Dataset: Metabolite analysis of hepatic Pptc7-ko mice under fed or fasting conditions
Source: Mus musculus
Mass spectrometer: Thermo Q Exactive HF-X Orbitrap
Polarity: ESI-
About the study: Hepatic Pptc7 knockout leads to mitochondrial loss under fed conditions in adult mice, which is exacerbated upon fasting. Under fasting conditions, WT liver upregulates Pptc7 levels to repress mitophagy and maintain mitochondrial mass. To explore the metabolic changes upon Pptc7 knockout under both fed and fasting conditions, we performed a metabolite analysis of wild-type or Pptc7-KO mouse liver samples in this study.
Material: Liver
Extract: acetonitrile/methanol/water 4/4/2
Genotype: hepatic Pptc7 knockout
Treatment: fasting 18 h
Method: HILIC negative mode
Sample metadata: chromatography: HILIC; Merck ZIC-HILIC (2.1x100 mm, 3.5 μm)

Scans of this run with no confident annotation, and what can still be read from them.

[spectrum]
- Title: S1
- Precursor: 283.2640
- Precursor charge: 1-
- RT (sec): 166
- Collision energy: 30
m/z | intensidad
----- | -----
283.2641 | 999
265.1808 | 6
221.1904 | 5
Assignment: The ion is C18H35O2-.

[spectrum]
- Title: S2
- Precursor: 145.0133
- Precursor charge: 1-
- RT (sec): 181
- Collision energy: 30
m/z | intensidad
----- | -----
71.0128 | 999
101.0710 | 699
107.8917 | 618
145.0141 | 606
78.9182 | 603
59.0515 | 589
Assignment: Ion formula probably C5H5O5-. This scan alone may not settle the call. The spectrum may be mixed.

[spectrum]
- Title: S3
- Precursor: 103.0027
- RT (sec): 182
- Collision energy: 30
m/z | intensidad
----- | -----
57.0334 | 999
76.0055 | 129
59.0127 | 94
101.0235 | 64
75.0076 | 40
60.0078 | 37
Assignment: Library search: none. Formula: undetermined.

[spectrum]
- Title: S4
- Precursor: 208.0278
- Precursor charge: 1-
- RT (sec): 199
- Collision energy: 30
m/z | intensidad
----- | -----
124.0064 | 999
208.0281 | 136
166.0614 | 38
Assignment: Ion formula probably C6H10NO5S-.
Possible structures for C6H11NO5S [M-H]- (probability): 2-(3-oxobutanoylamino)ethanesulfonic acid, CC(=O)CC(=O)NCCS(=O)(=O)O (in silico) 0.13; none of these 0.87
Fragment ions: 124.0064 C2H6NO3S-; 208.0281 C6H10NO5S- precursor

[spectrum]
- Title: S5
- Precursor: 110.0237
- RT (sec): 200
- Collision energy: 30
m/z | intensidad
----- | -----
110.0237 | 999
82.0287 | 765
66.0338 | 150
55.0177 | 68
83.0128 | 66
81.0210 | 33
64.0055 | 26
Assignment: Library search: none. Formula: undetermined. Mass differences fit CO to 82.0287, CO2 to 66.0338.

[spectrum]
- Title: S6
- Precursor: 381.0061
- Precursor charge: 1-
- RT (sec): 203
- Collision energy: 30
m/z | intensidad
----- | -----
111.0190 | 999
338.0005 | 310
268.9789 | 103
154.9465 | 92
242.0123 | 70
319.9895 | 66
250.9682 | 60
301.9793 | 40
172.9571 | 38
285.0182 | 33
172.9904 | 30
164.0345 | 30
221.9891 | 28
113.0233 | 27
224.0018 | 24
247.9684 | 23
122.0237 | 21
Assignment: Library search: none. Ranked ion formulas (unconfirmed): C11H13N2O9S2- 0.53. If right, neutral C11H14N2O9S2, [M-H]-. If C11H13N2O9S2-: fragments: 338.0005 C10H12NO8S2-, 319.9895 C10H10NO7S2-, 268.9789 C7H9O7S2-, 250.9682 C7H7O6S2-, 242.0123 C9H8NO5S-, 154.9465 C2H3O4S2-, 111.0190 C4H3N2O2-.

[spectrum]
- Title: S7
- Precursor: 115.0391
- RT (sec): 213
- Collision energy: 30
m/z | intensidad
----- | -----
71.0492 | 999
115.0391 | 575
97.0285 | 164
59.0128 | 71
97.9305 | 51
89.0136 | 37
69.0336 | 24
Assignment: Ion C5H7O3-, likely [M-H]- of C5H8O3; structure open.
Possible structures for C5H8O3 [M-H]- (probability): 5-oxopentanoate, O=CCCCC(=O)O 0.18; Levulinic acid, CC(=O)CCC(=O)O 0.07; 4-hydroxypent-2-enoic acid, CC(O)C=CC(=O)O 0.06; 2-Methylacetoacetic acid, CC(=O)C(C)C(=O)O 0.04; 5-hydroxypent-4-enoic acid, O=C(O)CCC=CO (in silico) 0.03; none of these 0.62
Fragment ions: 59.0128 C2H3O2-; 71.0492 C4H7O-; 97.0285 C5H5O2-; 115.0391 C5H7O3- precursor

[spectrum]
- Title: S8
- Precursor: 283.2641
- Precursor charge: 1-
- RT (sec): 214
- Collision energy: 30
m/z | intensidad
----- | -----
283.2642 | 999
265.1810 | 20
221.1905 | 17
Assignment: The ion is C18H35O2-.

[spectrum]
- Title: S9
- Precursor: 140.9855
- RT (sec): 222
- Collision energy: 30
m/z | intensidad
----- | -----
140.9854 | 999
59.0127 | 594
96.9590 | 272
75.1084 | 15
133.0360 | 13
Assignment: Ion formula probably C2H5O5S-. This scan alone may not settle the call. The spectrum may be mixed.
Fragment ions: 59.0127 C2H3O2-; 96.9590 HO4S-; 140.9854 C2H5O5S- precursor

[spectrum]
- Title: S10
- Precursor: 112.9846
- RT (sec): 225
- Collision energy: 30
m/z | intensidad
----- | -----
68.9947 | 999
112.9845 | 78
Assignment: [M-H]- of C2HF3O2; best candidate, uncertain: Trifluoroacetic acid, O=C(O)C(F)(F)F. Class: Carboxylic acids and derivatives.
Possible structures for C2HF3O2 [M-H]- (probability): Trifluoroacetic acid, O=C(O)C(F)(F)F 0.65; none of these 0.35
Fragment ions: 68.9947 CF3-; 112.9845 C2F3O2- precursor

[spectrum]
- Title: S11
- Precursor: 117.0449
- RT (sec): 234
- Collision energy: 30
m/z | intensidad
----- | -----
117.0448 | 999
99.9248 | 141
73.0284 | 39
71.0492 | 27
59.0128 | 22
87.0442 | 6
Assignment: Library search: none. Formula: undetermined. The spectrum may be mixed.

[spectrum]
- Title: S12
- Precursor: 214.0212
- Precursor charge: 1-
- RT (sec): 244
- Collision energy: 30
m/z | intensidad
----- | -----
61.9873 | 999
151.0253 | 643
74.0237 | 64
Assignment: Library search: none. Ranked ion formulas (unconfirmed): C5H12NO4S2- 0.39.

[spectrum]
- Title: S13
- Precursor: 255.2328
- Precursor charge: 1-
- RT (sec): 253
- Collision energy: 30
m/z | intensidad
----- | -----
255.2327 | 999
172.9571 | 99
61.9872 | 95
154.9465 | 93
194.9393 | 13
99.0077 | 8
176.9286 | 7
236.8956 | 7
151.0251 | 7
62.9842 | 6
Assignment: The ion is C16H31O2-. This scan alone may not settle the call.

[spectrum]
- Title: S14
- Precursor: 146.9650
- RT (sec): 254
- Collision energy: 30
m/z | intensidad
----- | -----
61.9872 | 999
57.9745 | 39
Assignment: Likely inorganic or metal-containing ion.

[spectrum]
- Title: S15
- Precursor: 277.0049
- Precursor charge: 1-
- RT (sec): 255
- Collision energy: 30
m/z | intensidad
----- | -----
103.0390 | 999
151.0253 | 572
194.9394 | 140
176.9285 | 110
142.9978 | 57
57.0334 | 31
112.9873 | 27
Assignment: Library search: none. Ranked ion formulas (unconfirmed): C6H13O8S2- 0.22.
